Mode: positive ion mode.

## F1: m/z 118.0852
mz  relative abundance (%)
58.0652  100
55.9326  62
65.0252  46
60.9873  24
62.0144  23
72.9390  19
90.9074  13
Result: Ion formula C5H12NO2+; adduct and structure open. tR 27 s.

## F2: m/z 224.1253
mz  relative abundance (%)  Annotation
77.0379  100  C6H5+ (loss of C6H13NO3)
91.0539  65  C7H7+ (loss of C5H11NO3)
65.0389  60  C5H5+ (loss of C7H13NO3)
51.0223  20  C4H3+ (loss of C8H15NO3)
78.0466  15
103.0498  9
92.0574  8
120.9504  6
52.0271  5
62.9277  5
Result: Best ion formula, uncertain: C12H18NO3+. This scan alone may not settle the call. Estimated probability 0.51. tR 33 s.

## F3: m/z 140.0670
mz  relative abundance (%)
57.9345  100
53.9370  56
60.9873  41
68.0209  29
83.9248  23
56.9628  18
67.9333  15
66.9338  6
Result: Ion formula C5H11NNaO2+; adduct and structure open. This ion alone may not settle the call. Much of the strong signal is not assigned to this ion. tR 34 s.

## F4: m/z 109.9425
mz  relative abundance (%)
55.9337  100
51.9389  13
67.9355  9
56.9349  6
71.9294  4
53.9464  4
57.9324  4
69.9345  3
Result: Reads as inorganic or metal-containing ion. Estimated probability 0.80. tR 34 s.

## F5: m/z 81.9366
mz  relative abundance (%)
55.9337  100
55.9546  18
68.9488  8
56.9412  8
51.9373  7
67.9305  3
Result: Reads as inorganic or metal-containing ion. This scan alone may not settle the call. Estimated probability 0.78. tR 61 s.

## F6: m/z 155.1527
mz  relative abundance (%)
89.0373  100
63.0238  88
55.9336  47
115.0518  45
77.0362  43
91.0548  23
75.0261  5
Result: Ion formula C9H19N2+; adduct and structure open. This scan alone may not settle the call. Much of the strong signal is not assigned to this ion. tR 61 s.

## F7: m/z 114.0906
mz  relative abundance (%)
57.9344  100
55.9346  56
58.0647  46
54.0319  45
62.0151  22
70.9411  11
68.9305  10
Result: Likely formula C6H11NO ([M+H]+, ion C6H12NO+). Much of the strong signal is not assigned to this ion. tR 66 s.

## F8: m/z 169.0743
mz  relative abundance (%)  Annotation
63.0221  100  C5H3+ (loss of C6H6N2)
115.0538  75  C9H7+ (loss of C2H2N2)
88.0285  54
114.0426  53
113.0352  41
89.0384  40  C7H5+ (loss of C4H4N2)
65.0380  36  C5H5+ (loss of C6H4N2)
50.0151  24
51.0216  23  C4H3+ (loss of C7H6N2)
74.0137  22
116.0552  21
75.0194  17
140.0467  15
90.0299  14
77.0372  13  C6H5+ (loss of C5H4N2)
62.0147  13
86.0125  13
91.0500  11
Result: [M+H]+ of C11H8N2; best candidate, uncertain: Norharman, c1ccc2c(c1)[nH]c1cnccc12. Estimated probability 0.52. tR 67 s.
Structure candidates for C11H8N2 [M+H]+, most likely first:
  Norharman, c1ccc2c(c1)[nH]c1cnccc12: 0.52
  C1=Cc2c[nH]c3cccc(c23)C=N1: 0.04
  none of these: 0.44

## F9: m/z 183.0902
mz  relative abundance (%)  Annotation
89.0377  100  C7H5+ (loss of C5H6N2)
63.0226  49  C5H3+ (loss of C7H8N2)
115.0529  45  C9H7+ (loss of C3H4N2)
65.0371  39  C5H5+ (loss of C7H6N2)
90.0404  26
88.0268  20
77.0361  19
113.0334  18
102.0422  14
128.0520  13
114.0437  13
140.0481  10  C10H6N+ (loss of C2H5N)
127.0532  10  C10H7+ (loss of C2H4N2)
62.0162  10
154.0629  9
155.0550  9
87.0253  8
101.0411  8
Result: Likely formula C12H10N2 ([M+H]+, ion C12H11N2+). This scan alone may not settle the call. Estimated probability 0.92. tR 71 s.

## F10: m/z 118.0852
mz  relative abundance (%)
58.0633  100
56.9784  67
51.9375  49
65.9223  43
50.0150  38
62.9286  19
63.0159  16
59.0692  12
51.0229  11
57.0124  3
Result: Best ion formula, uncertain: C5H12NO2+. Much of the strong signal is not assigned to this ion. tR 73 s.

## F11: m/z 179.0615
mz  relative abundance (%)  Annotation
68.9793  100  C3HS+ (loss of C6H10N2)
108.0014  79
94.9936  41  C5H3S+ (loss of C4H8N2)
69.9857  31
77.0354  27
102.0327  15  C7H4N+ (loss of C2H7NS)
95.9999  14
136.0195  13  C7H6NS+ (loss of C2H5N)
52.0296  12
133.9982  12
66.0405  11
57.9843  11
65.0377  11  C5H5+ (loss of C4H6N2S)
92.9780  11
53.0373  10  C4H5+ (loss of C5H6N2S)
53.0119  9  C2HN2+ (loss of C7H10S)
59.9817  9
90.0331  8  C6H4N+ (loss of C3H7NS)
Result: [M+H]+ of C9H10N2S; best candidate, uncertain: N,N-dimethyl-1,3-benzothiazol-2-amine, CN(C)c1nc2ccccc2s1. Estimated probability 0.59. tR 79 s.
Structure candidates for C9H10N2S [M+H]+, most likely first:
  N,N-dimethyl-1,3-benzothiazol-2-amine, CN(C)c1nc2ccccc2s1: 0.59
  none of these: 0.41

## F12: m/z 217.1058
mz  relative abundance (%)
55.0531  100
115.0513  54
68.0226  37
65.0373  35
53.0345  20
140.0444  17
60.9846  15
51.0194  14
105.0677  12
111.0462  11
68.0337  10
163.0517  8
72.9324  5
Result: Losses from the precursor: C6H10O5 to 55.0531. Fragments with one fitting formula: 68.0226 C2H2N3+, 55.0531 C4H7+. tR 84 s.

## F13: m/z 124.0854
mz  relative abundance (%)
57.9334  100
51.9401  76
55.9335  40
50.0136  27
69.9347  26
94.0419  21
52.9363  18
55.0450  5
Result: Reads as inorganic or metal-containing ion. Estimated probability 0.80. tR 89 s.

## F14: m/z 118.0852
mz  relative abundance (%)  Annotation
58.0639  100  C3H8N+ (loss of C2H4O2)
65.0294  22
72.9353  13
59.1678  5
Result: Ion formula C5H12NO2+; adduct and structure open. Estimated probability 0.95. tR 92 s.

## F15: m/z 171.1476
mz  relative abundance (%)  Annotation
55.0532  100  C4H7+ (loss of C5H12N2O)
115.0517  77
72.0428  27  C3H6NO+ (loss of C6H13N)
102.0452  5
Result: Best ion formula, uncertain: C9H19N2O+. Estimated probability 0.60. tR 96 s.
Structure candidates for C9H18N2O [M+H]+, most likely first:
  1-Cyclohexyl-3-ethylurea, CCNC(=O)NC1CCCCC1: 0.27
  none of these: 0.73

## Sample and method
Organism: Antarctic bacteria
Instrument: Agilent QTOF
Study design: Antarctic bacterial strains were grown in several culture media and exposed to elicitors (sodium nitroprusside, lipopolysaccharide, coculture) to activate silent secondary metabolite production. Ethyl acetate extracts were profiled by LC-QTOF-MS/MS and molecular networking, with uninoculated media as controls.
Medium: ISP4
Title: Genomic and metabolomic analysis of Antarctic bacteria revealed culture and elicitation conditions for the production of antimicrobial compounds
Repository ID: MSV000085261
